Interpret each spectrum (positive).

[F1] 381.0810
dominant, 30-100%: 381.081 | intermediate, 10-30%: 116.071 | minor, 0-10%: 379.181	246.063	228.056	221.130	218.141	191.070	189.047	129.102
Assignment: Tentative formulas, best first: C14H19N2NaO7P+ 0.09. Low-mass fragments fit 116.071 C5H10NO2+. Elutes at 17 s.

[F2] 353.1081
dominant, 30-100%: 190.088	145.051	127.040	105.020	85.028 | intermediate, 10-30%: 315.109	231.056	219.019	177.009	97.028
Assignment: Tentative composition C13H21O11+. Elutes at 78 s.
Peak formulas, by exact mass: 85.028: C4H5O2+; 97.028: C5H5O2+; 105.020: C3H5O4+; 127.040: C6H7O3+; 145.051: C6H9O4+

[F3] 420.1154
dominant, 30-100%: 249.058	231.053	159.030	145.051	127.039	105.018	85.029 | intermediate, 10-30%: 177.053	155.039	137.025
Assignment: Tentative composition C16H22NO12+. This scan alone may not settle the call. Elutes at 95 s.
Peak formulas, by exact mass: 85.029: C4H5O2+; 105.018: C3H5O4+; 127.039: C6H7O3+; 137.025: C7H5O3+; 145.051: C6H9O4+; 159.030: C6H7O5+

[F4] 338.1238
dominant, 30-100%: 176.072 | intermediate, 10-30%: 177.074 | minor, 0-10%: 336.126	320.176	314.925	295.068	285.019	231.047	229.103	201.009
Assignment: C16H20NO7+; most likely C16H19NO7 as [M+H]+. No structure assigned. This scan alone may not settle the call. Elutes at 106 s.
Peak formulas, by exact mass: 176.072: C10H10NO2+
Chance of each structure for C16H19NO7 [M+H]+: Cn1c(=O)cc(OC2OC(CO)C(O)C(O)C2O)c2ccccc21 (in silico), p=0.13; something else, p=0.87

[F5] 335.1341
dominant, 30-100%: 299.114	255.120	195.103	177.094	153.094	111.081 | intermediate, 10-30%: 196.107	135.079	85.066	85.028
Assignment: Neutral losses: 2 H2O to 299.114. Low-mass fragments fit 85.066 C5H9O+. Elutes at 122 s.

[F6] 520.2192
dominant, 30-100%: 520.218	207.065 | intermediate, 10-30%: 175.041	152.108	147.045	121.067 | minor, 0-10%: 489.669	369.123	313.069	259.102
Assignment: C26H34NO10+; most likely C26H33NO10 as [M+H]+. No structure assigned. This scan alone may not settle the call. Elutes at 135 s.
Peak formulas, by exact mass: 147.045: C9H7O2+; 152.108: C9H14NO+; 175.041: C10H7O3+; 207.065: C11H11O4+; 259.102: C8H19O9+; 313.069: C17H13O6+; 520.218: C26H34NO10+ (precursor)
Chance of each structure for C26H33NO10 [M+H]+: CNCCc1ccc(OC2OC(COC(=O)C=Cc3cc(OC)c(O)c(OC)c3)C(O)C(O)C2O)cc1 (in silico), p=0.19; something else, p=0.81

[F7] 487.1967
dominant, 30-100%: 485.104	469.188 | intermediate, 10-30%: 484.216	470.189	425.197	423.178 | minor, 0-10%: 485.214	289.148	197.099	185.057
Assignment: Neutral losses: H2O to 469.188. Elutes at 153 s.

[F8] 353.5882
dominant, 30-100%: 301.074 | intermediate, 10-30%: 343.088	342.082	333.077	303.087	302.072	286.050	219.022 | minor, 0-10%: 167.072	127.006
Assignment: Unknown. Elutes at 170 s.

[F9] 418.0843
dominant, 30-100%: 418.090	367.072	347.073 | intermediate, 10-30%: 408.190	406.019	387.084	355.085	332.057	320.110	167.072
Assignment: Neutral losses: H3PO4 to 320.110. Elutes at 200 s.

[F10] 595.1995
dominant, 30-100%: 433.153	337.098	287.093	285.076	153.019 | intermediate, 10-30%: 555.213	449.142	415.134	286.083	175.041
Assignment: Tentative composition C28H35O14+. Elutes at 209 s.
Peak formulas, by exact mass: 153.019: C7H5O4+; 175.041: C10H7O3+; 285.076: C16H13O5+; 287.093: C16H15O5+; 337.098: C9H21O13+; 433.153: C22H25O9+; 449.142: C22H25O10+

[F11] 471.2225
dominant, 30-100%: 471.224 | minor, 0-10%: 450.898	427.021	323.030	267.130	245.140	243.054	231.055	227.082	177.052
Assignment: Ion formula C21H36NaO10+; adduct and structure open. This scan alone may not settle the call. Elutes at 257 s.

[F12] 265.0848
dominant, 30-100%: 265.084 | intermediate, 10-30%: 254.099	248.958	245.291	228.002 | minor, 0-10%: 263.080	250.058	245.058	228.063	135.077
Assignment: Ion formula C15H14NaO3+; adduct and structure open. This ion alone may not settle the call. Elutes at 364 s.

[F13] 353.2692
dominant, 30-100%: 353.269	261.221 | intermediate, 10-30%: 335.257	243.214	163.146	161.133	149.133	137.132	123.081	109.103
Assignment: A weak lead: MG 18:3, C21H36O4, [M+H]+. Elutes at 412 s.
Peak formulas, by exact mass: 123.081: C8H11O+; 137.132: C10H17+; 149.133: C11H17+; 161.133: C12H17+; 261.221: C18H29O+ (C3H8O3 lost); 335.257: C21H35O3+ (H2O lost); 353.269: C21H37O4+ (precursor)

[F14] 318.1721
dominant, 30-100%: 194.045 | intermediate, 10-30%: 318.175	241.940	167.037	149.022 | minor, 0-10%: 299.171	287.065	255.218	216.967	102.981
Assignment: Tentative composition C18H24NO4+. This scan alone may not settle the call. Elutes at 431 s.
Peak formulas, by exact mass: 194.045: C9H8NO4+

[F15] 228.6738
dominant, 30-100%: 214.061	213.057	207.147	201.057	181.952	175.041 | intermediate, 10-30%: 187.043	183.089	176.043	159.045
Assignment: No annotation. Elutes at 512 s.

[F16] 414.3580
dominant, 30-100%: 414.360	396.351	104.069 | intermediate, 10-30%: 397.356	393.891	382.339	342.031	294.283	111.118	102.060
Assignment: Tentative composition C24H48NO4+. Some main peaks are unassigned, so the spectrum may be mixed. Elutes at 586 s.

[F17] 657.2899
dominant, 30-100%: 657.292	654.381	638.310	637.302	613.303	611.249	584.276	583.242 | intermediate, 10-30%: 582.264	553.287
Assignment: Neutral losses: CO2 to 613.303, C2H6O to 611.249. Elutes at 597 s.

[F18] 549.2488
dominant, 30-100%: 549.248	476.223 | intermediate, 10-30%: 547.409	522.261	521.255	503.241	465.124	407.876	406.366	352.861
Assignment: Neutral losses: CO to 521.255. Elutes at 606 s.

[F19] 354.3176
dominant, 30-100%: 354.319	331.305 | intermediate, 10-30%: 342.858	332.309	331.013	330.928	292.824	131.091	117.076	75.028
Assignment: Not annotated. Elutes at 642 s.

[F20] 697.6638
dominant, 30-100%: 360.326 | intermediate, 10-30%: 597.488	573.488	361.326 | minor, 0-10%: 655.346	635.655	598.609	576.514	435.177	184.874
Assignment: Tentative composition C44H86N2NaO2+. This scan alone may not settle the call. Elutes at 684 s.

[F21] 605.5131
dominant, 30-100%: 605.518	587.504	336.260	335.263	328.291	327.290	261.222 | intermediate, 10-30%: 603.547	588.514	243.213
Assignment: Ion formula C38H69O5+; adduct and structure open. This scan alone may not settle the call. Elutes at 750 s.
Peak formulas, by exact mass: 243.213: C18H27+; 261.222: C18H29O+; 327.290: C20H39O3+; 587.504: C38H67O4+ (H2O lost); 605.518: C38H69O5+ (precursor)

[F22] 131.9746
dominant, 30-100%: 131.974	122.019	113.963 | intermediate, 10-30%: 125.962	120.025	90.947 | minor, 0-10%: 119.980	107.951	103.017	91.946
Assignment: Reads as iron adduct ion (FeC2H6NO2+). This scan alone may not settle the call. Elutes at 888 s.

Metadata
Species: Citrus sinensis
MS platform: maXis 4G
Preparation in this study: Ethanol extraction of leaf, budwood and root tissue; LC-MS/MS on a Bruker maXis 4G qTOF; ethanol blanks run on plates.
This injection: disease rating: 3.5; genotype: rootstock Swingle; strain: Hamlin scion; setting: orchard grove; extract: ethanol; material: Leaf
Data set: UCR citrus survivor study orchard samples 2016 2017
